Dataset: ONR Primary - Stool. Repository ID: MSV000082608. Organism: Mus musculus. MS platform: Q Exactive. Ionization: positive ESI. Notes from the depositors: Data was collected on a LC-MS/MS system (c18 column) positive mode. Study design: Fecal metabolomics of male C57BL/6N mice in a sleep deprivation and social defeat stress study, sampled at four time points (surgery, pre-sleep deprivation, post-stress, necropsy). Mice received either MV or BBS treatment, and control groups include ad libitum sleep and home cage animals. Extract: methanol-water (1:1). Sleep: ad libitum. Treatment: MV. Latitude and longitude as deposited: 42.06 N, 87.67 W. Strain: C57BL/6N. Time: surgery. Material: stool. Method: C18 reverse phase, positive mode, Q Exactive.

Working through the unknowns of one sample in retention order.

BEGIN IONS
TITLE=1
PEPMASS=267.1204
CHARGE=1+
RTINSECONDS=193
107.0490 999 C7H7O+
173.0960 861 C12H13O+ loss of H7NaO4
166.1228 666
267.1192 644 C12H20NaO5+ precursor
147.0805 471 C10H11O+
121.0649 308 C8H9O+
145.0644 292 C10H9O+
101.0599 254 C5H9O2+
55.0547 211 C4H7+
133.0647 203 C9H9O+
END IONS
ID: Tentative composition C12H20NaO5+. This ion alone may not settle the call.

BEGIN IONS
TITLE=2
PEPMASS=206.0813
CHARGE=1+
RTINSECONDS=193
146.0598 999 C9H8NO+ loss of C2H4O2
131.0859 95 C10H11+ loss of CHNO3
145.1011 81
189.0905 76
120.0810 75 C8H10N+ loss of C3H2O3
161.1325 70
206.0811 69 C11H12NO3+ precursor
86.1051 66
105.0695 65 C8H9+
107.0858 64 C8H11+ loss of C3HNO3
END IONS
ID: Ion C11H12NO3+, likely [M+H]+ of C11H11NO3; structure open.

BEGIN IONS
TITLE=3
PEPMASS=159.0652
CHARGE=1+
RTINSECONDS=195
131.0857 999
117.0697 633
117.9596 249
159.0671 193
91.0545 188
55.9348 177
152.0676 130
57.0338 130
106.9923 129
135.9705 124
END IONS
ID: Tentative composition C7H11O4+. A better scan would help confirm this.

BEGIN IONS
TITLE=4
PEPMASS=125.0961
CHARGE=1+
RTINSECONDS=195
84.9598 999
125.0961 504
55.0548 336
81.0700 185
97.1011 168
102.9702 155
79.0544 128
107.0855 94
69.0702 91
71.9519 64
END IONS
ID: Ion C8H13O+, likely [M+H]+ of C8H12O; structure open.

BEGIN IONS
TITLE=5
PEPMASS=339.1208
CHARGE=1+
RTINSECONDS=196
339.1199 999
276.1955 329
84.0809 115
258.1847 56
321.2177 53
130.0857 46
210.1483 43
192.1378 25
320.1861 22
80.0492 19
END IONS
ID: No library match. No confident formula. Fragments with one fitting formula: 84.0809 C5H10N+, 80.0492 C5H6N+.

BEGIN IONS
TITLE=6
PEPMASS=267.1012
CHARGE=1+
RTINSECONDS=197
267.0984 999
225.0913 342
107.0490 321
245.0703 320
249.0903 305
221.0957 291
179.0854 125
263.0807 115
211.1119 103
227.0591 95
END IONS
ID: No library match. No confident formula. Neutral losses: H2O to 249.0903, C2H2O to 225.0913, CH2O2 to 221.0957. Fragments with one fitting formula: 107.0490 C7H7O+.

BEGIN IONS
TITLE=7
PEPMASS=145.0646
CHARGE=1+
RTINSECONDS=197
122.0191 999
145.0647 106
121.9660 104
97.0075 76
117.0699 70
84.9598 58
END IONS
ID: Tentative composition C10H9O+. Possibly formed in the source. Some main peaks are unassigned, so the spectrum may be mixed.

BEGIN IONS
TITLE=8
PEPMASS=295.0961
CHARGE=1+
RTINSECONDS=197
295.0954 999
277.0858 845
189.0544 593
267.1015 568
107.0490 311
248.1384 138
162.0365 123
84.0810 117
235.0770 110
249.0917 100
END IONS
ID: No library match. No confident formula. Neutral losses: H2O to 277.0858, CO to 267.1015, CH2O2 to 249.0917. Fragments with one fitting formula: 107.0490 C7H7O+, 84.0810 C5H10N+.

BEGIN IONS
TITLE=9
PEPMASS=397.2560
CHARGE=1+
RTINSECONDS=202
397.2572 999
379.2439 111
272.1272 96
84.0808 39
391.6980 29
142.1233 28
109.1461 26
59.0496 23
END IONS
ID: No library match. No confident formula. Fragments with one fitting formula: 142.1233 C8H16NO+, 84.0808 C5H10N+, 59.0496 C3H7O+.

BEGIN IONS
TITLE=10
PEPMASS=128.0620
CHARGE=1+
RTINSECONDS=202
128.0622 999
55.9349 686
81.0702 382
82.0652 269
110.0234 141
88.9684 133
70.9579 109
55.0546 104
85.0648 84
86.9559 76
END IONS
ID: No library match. No confident formula.

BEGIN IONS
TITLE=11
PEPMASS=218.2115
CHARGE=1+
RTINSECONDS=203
218.2115 999 C12H28NO2+ precursor
105.0699 119
88.0757 115 C4H10NO+
200.2008 71 C12H26NO+ loss of H2O
106.0862 62 C4H12NO2+
70.0654 29 C4H8N+
102.0912 27 C5H12NO+
71.0859 26 C5H11+
57.0702 25 C4H9+
173.1326 23
END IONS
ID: Ion formula C12H28NO2+; adduct and structure open. Class: Organonitrogen compounds.

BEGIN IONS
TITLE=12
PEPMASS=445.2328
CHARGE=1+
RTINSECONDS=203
250.1435 999 C14H20NO3+
267.1700 740 C14H23N2O3+
72.0810 561 C4H10N+
137.0596 465 C8H9O2+
320.1128 218 C16H18NO6+
445.2333 212 C24H33N2O6+ precursor
179.0704 163 C10H11O3+
290.1013 101 C15H16NO5+
249.1600 64 C14H21N2O2+
268.1733 52
END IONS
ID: Tentatively JBIR-94, COc1cc(CCC(=O)NCCCCNC(=O)CCc2ccc(O)c(OC)c2)ccc1O (C24H32N2O6, [M+H]+).
Possible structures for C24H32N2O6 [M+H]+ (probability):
  JBIR-94, COc1cc(CCC(=O)NCCCCNC(=O)CCc2ccc(O)c(OC)c2)ccc1O: 0.69
  something else: 0.31

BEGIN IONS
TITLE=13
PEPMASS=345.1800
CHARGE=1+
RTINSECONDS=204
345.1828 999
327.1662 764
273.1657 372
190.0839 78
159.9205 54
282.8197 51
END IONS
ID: Tentative composition C19H25N2O4+. A better scan would help confirm this.

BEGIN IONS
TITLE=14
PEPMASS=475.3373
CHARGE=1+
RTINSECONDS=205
293.2105 999
84.0808 627 C5H10N+
130.0860 524 C6H12NO2+
311.2209 472 C18H31O4+
271.2019 426 C14H27N2O3+
189.1245 247
343.2214 242 C17H31N2O5+
128.0707 241 C6H10NO2+
275.2002 188
147.1131 176 C6H15N2O2+
END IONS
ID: Tentative composition C24H47N2O7+.

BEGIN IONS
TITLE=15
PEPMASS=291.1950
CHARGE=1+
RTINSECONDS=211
291.1947 999 C18H27O3+ precursor
166.0862 613
273.1841 347 C18H25O2+ loss of H2O
149.0960 254 C10H13O+
81.0701 241 C6H9+
135.0806 183 C9H11O+
121.0647 157 C8H9O+
109.0649 157 C7H9O+
95.0855 153 C7H11+
67.0546 145 C5H7+
END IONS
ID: Ion formula C18H27O3+; adduct and structure open.

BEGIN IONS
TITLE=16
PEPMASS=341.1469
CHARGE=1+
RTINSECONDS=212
341.1475 999 C17H22N2NaO4+ precursor
217.0712 544 C10H12NNaO3+•
313.1513 48 C16H22N2NaO3+ loss of CO
176.0699 45 C10H10NO2+
81.0702 44 C6H9+
130.0651 43 C9H8N+
147.0650 43 C6H11O4+
166.2077 40
126.0913 37 C7H12NO+
127.1690 33
END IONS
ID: Ion C17H22N2NaO4+, likely [M+Na]+ of C17H22N2O4; structure open. A better scan would help confirm this.

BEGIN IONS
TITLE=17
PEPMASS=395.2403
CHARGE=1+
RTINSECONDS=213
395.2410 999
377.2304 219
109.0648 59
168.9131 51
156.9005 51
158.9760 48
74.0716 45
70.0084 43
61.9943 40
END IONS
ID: Tentative composition C20H36NaO6+.

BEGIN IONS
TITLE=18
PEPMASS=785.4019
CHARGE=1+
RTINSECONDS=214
132.0840 999 C6H14NS+
387.2056 198
84.0809 189 C5H10N+
288.1368 97
213.1231 85
573.2861 56
70.0652 44 C4H8N+
259.1707 44 C10H23N6S+
479.0111 41
533.0719 39
END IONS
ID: Ion C38H57N8O8S+, likely [M+H]+ of C38H56N8O8S; structure open.
Possible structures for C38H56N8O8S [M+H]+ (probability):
  CSCCC(C(=O)NC(CCC(N)=O)C(=O)NC(C(=O)NC(Cc1c[nH]c2ccccc12)C(=O)N1CCCC1C(=O)N1CCCC1C(=O)O)C(C)C)N(C)C (in silico): 0.10
  something else: 0.90

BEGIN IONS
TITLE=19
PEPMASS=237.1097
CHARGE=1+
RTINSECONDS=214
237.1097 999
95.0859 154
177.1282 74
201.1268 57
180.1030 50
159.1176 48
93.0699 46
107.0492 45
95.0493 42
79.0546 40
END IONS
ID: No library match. No confident formula. Fragments with one fitting formula: 95.0859 C7H11+, 95.0493 C6H7O+, 93.0699 C7H9+, 79.0546 C6H7+.

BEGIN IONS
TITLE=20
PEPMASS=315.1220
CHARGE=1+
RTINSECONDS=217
133.0647 999 C9H9O+
297.1119 191 C18H17O4+ loss of H2O
107.0491 169 C7H7O+
279.1012 125 C18H15O3+ loss of 2 H2O
123.0440 119 C7H7O2+
149.0596 106 C9H9O2+
165.0546 89 C9H9O3+
315.1226 56 C18H19O5+ precursor
297.0758 48
105.0698 45 C8H9+
END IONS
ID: Tentatively 6-Hydroxyenterolactone, O=C1OCC(Cc2cccc(O)c2)C1Cc1cc(O)ccc1O or a related isomer (C18H18O5, [M+H]+). Class: Furanoid lignans.
Possible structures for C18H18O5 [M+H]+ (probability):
  5-Hydroxyenterolactone, O=C1OCC(Cc2cccc(O)c2)C1Cc1cc(O)cc(O)c1: 0.26
  4'-Hydroxyenterolactone, O=C1OCC(Cc2ccc(O)c(O)c2)C1Cc1cccc(O)c1: 0.10
  4-Hydroxyenterolactone, O=C1OCC(Cc2cccc(O)c2)C1Cc1ccc(O)c(O)c1: 0.08
  6'-Hydroxyenterolactone, O=C1OCC(Cc2cc(O)ccc2O)C1Cc1cccc(O)c1: 0.04
  6-Hydroxyenterolactone, O=C1OCC(Cc2cccc(O)c2)C1Cc1cc(O)ccc1O: 0.04
  something else: 0.48

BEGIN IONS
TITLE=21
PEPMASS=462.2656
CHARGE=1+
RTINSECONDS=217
126.0219 999 C2H8NO3S+
337.2521 828 C24H33O+
462.2661 719 C26H40NO4S+ precursor
319.2415 398 C24H31+
209.1323 391 C16H17+
227.1430 296 C16H19O+
159.1168 207 C12H15+
208.0638 199 C7H14NO4S+
199.1488 184 C15H19+
213.1637 164 C16H21+
END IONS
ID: Tentative composition C26H40NO4S+.

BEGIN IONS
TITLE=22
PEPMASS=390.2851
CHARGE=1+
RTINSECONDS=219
104.0706 999
86.0602 199
390.2844 124 C20H40NO6+ precursor
204.1596 70 C10H22NO3+
276.1797 43 C13H26NO5+
88.0756 40
END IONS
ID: Tentative composition C20H40NO6+. This ion alone may not settle the call.

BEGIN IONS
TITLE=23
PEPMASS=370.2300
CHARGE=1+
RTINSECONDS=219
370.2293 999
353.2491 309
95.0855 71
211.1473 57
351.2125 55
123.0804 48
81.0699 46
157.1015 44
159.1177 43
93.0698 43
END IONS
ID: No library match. No confident formula. Fragments with one fitting formula: 157.1015 C12H13+, 123.0804 C8H11O+, 95.0855 C7H11+, 93.0698 C7H9+, 81.0699 C6H9+.

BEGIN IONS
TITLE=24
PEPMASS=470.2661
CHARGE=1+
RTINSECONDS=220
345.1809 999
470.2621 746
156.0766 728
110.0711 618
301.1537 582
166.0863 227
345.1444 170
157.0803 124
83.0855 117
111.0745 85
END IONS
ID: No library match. No confident formula. Fragments with one fitting formula: 156.0766 C6H10N3O2+, 110.0711 C5H8N3+, 83.0855 C6H11+.

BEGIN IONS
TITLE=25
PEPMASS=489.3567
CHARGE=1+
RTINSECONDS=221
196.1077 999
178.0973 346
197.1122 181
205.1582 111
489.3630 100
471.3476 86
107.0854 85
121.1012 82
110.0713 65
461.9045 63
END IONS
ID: Ion formula C30H49O5+; adduct and structure open. A better scan would help confirm this.

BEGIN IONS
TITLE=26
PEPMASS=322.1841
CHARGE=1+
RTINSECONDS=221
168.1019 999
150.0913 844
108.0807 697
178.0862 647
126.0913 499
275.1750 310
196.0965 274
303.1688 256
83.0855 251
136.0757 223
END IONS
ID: Tentative composition C17H25N2O4+. The selected precursor is its M+1 isotope peak.

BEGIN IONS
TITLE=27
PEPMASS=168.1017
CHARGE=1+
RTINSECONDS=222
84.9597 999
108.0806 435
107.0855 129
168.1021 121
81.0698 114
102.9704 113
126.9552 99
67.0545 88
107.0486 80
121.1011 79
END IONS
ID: Tentative composition C9H14NO2+. Some main peaks are unassigned, so the spectrum may be mixed.

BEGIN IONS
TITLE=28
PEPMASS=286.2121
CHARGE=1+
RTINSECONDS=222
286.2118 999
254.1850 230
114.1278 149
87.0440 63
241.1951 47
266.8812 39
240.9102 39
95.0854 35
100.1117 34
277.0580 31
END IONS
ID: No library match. No confident formula. Neutral losses: CH4O to 254.1850. Fragments with one fitting formula: 114.1278 C7H16N+, 100.1117 C6H14N+, 95.0854 C7H11+, 87.0440 C4H7O2+.

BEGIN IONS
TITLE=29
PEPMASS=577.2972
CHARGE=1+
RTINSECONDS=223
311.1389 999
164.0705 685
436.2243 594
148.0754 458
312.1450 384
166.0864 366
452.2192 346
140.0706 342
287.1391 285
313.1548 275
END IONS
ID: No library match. No confident formula. Fragments with one fitting formula: 140.0706 C7H10NO2+.

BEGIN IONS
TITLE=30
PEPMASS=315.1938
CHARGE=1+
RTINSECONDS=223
315.1953 999 C20H27O3+ precursor
175.1117 406 C12H15O+
296.1856 355
297.1870 310
133.0650 266 C9H9O+
269.1897 265 C19H25O+ loss of CH2O2
236.1642 98
173.1333 76 C13H17+
107.0857 75 C8H11+
119.0856 72 C9H11+
END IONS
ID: Tentative composition C20H27O3+. A better scan would help confirm this.

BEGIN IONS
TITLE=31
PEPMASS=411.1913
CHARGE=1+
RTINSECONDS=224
177.0545 999 C10H9O3+ feruloyl acylium
147.0439 403 C9H7O2+ coumaroyl acylium
145.0283 290 C9H5O2+
235.1438 250 C13H19N2O2+ (*NCCCCNC(=O)C=Cc1ccc(O)cc1)
265.1545 237 C14H21N2O3+
175.0535 137
218.1175 73 C13H16NO2+ (*CCCCNC(=O)C=Cc1ccc(O)cc1)
178.0586 47
201.0333 44
89.1077 42 C4H13N2+
END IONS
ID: [M+H]+ of C23H26N2O5, probably COc1cc(C=CC(=O)NCCCCNC(=O)C=Cc2ccc(O)cc2)ccc1O. Class: Cinnamic acids and derivatives.
Possible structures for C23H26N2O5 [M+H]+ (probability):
  COc1cc(C=CC(=O)NCCCCNC(=O)C=Cc2ccc(O)cc2)ccc1O: 0.71
  Coumaroyl feruloylputrescine, COc1cc(C=CC(=O)N(CCCCN)C(=O)C=Cc2ccc(O)cc2)ccc1O: 0.04
  something else: 0.25

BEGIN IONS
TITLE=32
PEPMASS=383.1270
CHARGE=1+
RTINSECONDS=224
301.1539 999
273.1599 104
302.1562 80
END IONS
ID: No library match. Ranked ion formulas (unconfirmed): C17H23N2O6S+ 0.62. Top candidate: [M+H]+ of C17H22N2O6S. Under C17H23N2O6S+: fragment formulas: 301.1539 C17H21N2O3+, 273.1599 C16H21N2O2+.

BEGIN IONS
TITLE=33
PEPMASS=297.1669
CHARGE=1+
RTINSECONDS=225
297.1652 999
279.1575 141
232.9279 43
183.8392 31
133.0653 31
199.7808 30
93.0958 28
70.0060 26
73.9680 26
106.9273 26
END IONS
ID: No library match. No confident formula. Neutral losses: H2O to 279.1575.

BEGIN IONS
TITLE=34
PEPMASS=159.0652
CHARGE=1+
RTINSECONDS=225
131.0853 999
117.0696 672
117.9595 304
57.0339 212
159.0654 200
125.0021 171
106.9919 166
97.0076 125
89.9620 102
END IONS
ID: Tentative composition C7H11O4+. A better scan would help confirm this.
